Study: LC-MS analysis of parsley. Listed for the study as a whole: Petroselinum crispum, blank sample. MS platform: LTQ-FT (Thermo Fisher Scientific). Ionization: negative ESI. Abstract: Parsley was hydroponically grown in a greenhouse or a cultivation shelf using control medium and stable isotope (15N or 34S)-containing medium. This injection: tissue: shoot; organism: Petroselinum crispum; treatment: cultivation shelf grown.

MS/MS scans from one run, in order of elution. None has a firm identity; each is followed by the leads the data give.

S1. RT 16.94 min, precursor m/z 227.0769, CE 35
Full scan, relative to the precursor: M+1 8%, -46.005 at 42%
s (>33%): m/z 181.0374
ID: Ion formula probably C7H15O8-. This scan alone may not settle the call. Much of the strong signal is not assigned to this ion.

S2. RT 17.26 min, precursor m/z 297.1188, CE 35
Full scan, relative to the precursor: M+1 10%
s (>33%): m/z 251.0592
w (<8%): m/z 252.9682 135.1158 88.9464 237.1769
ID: Ion formula probably C11H21O9-. This scan alone may not settle the call. Much of the strong signal is not assigned to this ion.

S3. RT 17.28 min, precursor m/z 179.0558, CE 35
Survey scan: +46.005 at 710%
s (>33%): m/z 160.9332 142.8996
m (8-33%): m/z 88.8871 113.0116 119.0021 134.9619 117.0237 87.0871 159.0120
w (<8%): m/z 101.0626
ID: Ion formula probably C6H11O6-. Much of the strong signal is not assigned to this ion.

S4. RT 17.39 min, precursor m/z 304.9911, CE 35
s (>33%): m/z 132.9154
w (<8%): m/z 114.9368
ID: Reads as inorganic or metal-containing ion.

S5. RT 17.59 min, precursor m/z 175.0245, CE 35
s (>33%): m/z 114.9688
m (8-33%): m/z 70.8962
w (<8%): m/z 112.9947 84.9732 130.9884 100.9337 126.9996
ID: Reads as inorganic or metal-containing ion. This scan alone may not settle the call.

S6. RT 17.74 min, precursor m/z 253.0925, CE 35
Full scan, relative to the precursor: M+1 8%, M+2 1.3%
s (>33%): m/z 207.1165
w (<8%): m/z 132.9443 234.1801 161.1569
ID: Ion formula probably C9H17O8-. Much of the strong signal is not assigned to this ion.

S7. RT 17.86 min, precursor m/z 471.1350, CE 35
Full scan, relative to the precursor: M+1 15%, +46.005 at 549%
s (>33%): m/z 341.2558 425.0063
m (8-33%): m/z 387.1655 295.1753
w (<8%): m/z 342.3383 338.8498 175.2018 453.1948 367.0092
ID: Ion formula probably C17H27O15-. This ion alone may not settle the call. Much of the strong signal is not assigned to this ion.

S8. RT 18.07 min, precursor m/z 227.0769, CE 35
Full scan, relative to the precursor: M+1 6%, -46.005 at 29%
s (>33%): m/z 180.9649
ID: Ion formula probably C7H15O8-. This ion alone may not settle the call. Much of the strong signal is not assigned to this ion.
